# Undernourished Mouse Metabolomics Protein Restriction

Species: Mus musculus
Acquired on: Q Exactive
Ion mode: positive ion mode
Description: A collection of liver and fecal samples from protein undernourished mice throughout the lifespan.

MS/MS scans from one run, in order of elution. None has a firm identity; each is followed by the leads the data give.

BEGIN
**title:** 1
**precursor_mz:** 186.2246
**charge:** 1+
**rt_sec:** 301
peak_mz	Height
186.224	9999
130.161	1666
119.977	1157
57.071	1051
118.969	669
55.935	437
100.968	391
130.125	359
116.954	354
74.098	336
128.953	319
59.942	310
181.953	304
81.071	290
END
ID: Neutral losses: C4H8 to 130.161. Small ions: 57.071 C4H9+. Formula: undetermined. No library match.

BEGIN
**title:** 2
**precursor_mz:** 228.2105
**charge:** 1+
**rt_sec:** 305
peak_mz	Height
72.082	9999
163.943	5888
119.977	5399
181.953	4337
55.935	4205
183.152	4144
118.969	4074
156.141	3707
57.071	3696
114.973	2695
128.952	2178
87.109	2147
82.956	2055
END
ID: Neutral losses: C2H7N to 183.152. Formula: undetermined. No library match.

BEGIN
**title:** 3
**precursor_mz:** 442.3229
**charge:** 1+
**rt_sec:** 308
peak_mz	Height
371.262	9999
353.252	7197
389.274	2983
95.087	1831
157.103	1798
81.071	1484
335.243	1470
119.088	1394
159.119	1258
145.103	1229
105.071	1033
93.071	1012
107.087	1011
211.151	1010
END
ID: Small ions: 81.071 C6H9+. Formula: undetermined. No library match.
